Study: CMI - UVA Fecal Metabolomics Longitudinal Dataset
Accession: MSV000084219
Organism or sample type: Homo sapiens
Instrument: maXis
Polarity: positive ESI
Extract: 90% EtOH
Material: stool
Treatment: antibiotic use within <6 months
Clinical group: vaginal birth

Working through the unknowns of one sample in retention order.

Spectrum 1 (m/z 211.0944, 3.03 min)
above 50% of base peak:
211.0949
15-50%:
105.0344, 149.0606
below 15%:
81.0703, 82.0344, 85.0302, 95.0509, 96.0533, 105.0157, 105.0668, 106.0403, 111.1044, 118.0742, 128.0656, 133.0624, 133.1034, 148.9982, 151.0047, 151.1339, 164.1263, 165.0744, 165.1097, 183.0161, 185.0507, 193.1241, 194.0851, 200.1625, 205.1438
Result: Best ion formula, uncertain: C9H16NaO4+. This scan alone may not settle the call.

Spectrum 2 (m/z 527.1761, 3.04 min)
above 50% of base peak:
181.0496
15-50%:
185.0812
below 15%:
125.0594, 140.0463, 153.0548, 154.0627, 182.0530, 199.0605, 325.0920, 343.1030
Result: [M+H]+ of C24H30O13; a weak lead is COc1cc(C(=O)OCC2OC(Oc3cc(OC)c(OC)c(OC)c3)C(O)C(O)C2O)cc(OC)c1O or something close to it. Likely class: Tannins.
Structure candidates for C24H30O13 [M+H]+, most likely first: COc1cc(C(=O)OCC2OC(Oc3cc(OC)c(OC)c(OC)c3)C(O)C(O)C2O)cc(OC)c1O: 0.12; COc1cc(OC)c(OC2OC(COC(=O)c3cc(OC)c(O)c(OC)c3)C(O)C(O)C2O)c(OC)c1 (in silico): 0.04; something else: 0.84

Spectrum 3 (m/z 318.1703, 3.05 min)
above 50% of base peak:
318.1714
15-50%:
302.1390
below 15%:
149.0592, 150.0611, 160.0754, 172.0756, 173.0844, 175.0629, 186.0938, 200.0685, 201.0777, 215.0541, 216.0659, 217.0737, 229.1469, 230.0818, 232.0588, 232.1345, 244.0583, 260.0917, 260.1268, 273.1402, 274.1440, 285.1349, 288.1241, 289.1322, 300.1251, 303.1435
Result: Best ion formula, uncertain: C18H24NO4+.

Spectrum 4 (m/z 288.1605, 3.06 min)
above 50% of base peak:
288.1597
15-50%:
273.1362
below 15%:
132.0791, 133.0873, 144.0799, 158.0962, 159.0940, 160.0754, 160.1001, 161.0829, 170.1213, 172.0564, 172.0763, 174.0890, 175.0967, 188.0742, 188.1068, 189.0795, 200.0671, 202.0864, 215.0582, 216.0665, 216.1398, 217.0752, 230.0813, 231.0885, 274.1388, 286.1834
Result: Best ion formula, uncertain: C17H22NO3+. This scan alone may not settle the call.
Structure candidates, most likely first: Lunasine, COc1c2c([n+](C)c3c(OC)cccc13)OC(C(C)C)C2 as [M]+: 0.15; Lunacridine, COc1c(CC(O)C(C)C)c(=O)n(C)c2c(OC)cccc12 as [M+H-H2O]+: 0.15; COc1c(CC=C(C)C)c(=O)n(C)c2c(OC)cccc12 as [M+H]+: 0.03; something else: 0.67

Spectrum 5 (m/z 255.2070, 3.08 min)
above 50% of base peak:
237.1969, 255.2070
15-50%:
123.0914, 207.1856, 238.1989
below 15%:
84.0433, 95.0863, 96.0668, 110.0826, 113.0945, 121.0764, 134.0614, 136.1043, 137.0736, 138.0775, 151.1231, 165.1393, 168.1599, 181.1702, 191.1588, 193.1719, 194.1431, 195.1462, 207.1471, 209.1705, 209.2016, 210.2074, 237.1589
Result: Losses from the precursor: H2O to 237.1969, CH2O2 to 209.2016. Best ion formula, uncertain: C14H27N2O2+. This scan alone may not settle the call.

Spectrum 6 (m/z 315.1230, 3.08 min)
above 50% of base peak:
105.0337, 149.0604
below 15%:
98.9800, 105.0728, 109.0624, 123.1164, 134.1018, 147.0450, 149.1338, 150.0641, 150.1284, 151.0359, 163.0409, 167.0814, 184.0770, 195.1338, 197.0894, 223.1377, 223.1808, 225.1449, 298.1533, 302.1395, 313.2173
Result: Tentatively Diethylene glycol dibenzoate, O=C(OCCOCCOC(=O)c1ccccc1)c1ccccc1 (C18H18O5, [M+H]+). Likely class: Benzene and substituted derivatives.
Structure candidates for C18H18O5 [M+H]+, most likely first: Diethylene glycol dibenzoate, O=C(OCCOCCOC(=O)c1ccccc1)c1ccccc1: 0.60; something else: 0.40

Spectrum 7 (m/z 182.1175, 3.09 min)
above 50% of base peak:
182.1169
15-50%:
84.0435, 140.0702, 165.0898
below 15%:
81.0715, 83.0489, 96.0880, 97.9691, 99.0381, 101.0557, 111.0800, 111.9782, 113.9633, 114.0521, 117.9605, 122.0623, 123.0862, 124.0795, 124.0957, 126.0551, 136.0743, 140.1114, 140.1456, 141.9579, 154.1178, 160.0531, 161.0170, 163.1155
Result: Losses from the precursor: NH3 to 165.0898, C3H6 to 140.0702, C4H8 to 126.0551. C10H16NO2+; most likely C10H15NO2 as [M+H]+. No structure assigned.

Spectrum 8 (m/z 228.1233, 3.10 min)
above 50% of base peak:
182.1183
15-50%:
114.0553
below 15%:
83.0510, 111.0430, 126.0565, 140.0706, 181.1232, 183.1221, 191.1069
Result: Losses from the precursor: CH2O2 to 182.1183. C11H18NO4+; most likely C11H17NO4 as [M+H]+. No structure assigned. Likely class: Carboxylic acids and derivatives. This scan alone may not settle the call.
Structure candidates for C11H17NO4 [M+H]+, most likely first: 2-(2,6-dioxopiperidin-1-yl)-4-methylpentanoic acid, CC(C)CC(C(=O)O)N1C(=O)CCCC1=O: 0.13; 2-(2,6-dioxopiperidin-1-yl)-3-methylpentanoic acid, CCC(C)C(C(=O)O)N1C(=O)CCCC1=O: 0.12; 2-(2,6-dioxopiperidin-1-yl)hexanoic acid, CCCCC(C(=O)O)N1C(=O)CCCC1=O: 0.07; something else: 0.68
